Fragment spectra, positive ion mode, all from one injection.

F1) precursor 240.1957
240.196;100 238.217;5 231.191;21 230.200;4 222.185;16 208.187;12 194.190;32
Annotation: Ion formula probably C14H26NO2+. Estimated probability 0.66. Retention 6.3 min.
Annotated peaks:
- 194.190 C13H24N+
- 222.185 C14H24NO+
- 240.196 C14H26NO2+ precursor

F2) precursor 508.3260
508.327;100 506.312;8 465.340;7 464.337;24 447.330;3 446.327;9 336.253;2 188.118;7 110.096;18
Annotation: Candidate ion formulas, none certain: C28H46NO7+ 0.41. Precursor loses CO2 to 464.337. Low-mass fragments fit 110.096 C7H12N+. Retention 6.5 min.

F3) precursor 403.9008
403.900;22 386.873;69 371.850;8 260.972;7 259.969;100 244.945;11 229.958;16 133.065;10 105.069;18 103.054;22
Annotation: Reads as inorganic or metal-containing ion. Estimated probability 0.80. Retention 6.0 min.

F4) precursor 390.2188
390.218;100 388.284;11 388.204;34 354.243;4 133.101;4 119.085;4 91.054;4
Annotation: Precursor loses HCl to 354.243. Low-mass fragments fit 133.101 C10H13+, 119.085 C9H11+, 91.054 C7H7+. Retention 6.9 min.

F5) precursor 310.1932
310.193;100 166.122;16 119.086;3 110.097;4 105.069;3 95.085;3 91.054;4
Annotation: Candidate ion formulas, none certain: C18H29ClNO+ 0.30; C19H24N3O+ 0.29; C16H28N3OS+ 0.17. Low-mass fragments fit 119.086 C9H11+, 110.097 C7H12N+, 105.069 C8H9+, 95.085 C7H11+, 91.054 C7H7+. Commonly read as 91.054 (benzyl or tropylium), though other structures fit. Retention 5.7 min.

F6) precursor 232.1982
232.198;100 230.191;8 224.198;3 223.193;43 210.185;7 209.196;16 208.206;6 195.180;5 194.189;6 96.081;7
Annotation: Unknown. Retention 6.2 min.

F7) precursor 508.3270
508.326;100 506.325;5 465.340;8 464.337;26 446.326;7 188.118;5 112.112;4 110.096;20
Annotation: Precursor loses CO2 to 464.337. Low-mass fragments fit 112.112 C7H14N+, 110.096 C7H12N+. Retention 6.6 min.

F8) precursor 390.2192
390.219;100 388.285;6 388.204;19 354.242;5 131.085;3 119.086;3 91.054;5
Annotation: Precursor loses HCl to 354.242. Low-mass fragments fit 131.085 C10H11+, 119.086 C9H11+, 91.054 C7H7+. Commonly read as 91.054 (benzyl or tropylium), though other structures fit. Retention 6.9 min.

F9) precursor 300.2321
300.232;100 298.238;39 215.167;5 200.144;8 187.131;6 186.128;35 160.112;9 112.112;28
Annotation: Low-mass fragments fit 160.112 C11H14N+, 112.112 C7H14N+. Retention 6.0 min.

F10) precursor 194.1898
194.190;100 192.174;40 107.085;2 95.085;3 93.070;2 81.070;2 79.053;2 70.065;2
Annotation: Composition C13H24N+; not identified further. Retention 4.9 min.

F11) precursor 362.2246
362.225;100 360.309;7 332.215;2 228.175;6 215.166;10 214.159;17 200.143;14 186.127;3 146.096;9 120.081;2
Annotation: Candidate ion formulas, none certain: C21H33NO2P+ 0.55. The first would be C21H32NO2P as [M+H]+. Precursor loses CH2O to 332.215. Low-mass fragments fit 146.096 C10H12N+, 120.081 C8H10N+. Retention 6.8 min.

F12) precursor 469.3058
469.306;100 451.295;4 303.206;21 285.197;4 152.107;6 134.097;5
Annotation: Candidate ion formulas, none certain: C28H41N2O4+ 0.79. The first would be C28H40N2O4 as [M+H]+. Assuming C28H41N2O4+: fragments: 451.295 C28H39N2O3+, 303.206 C18H27N2O2+, 285.197 C18H25N2O+, 152.107 C9H14NO+, 134.097 C9H12N+. Precursor loses H2O to 451.295. Retention 6.6 min.

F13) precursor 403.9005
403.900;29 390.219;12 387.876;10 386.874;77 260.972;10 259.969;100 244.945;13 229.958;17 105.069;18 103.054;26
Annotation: Reads as inorganic or metal-containing ion. Estimated probability 0.80. Retention 6.0 min.

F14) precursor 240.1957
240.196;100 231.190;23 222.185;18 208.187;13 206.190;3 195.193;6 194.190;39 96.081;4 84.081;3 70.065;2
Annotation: Ion formula probably C14H26NO2+. Estimated probability 0.66. Retention 6.2 min.
Annotated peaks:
- 70.065 C4H8N+
- 84.081 C5H10N+
- 96.081 C6H10N+
- 194.190 C13H24N+
- 222.185 C14H24NO+
- 240.196 C14H26NO2+ precursor

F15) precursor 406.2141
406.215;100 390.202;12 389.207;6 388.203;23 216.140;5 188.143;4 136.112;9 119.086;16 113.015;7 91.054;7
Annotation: Likely formula C23H32ClNO3 ([M+H]+, ion C23H33ClNO3+). Estimated probability 0.86. Retention 5.7 min.
Ranked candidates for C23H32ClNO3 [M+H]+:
- 0.18 halichlorine, CC1C=CC(O)C=C(Cl)CCOC(=O)C2=CCC3CCCC4(CCCC14)N3C2
- 0.82 not listed
Annotated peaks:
- 91.054 C7H7+
- 113.015 C6H6Cl+
- 119.086 C9H11+
- 136.112 C9H14N+
- 188.143 C13H18N+
- 216.140 C14H18NO+
- 388.203 C23H31ClNO2+
- 406.215 C23H33ClNO3+ precursor

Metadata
Species: Ircinia (sponge)
Setting: Solomon Islands
Method: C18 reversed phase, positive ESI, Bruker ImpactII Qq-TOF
Extract: dichloromethane-methanol (1:1)
Material: frozen sponge tissue
Dataset: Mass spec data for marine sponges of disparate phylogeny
Keywords: Marine sponge, Natural products
MassIVE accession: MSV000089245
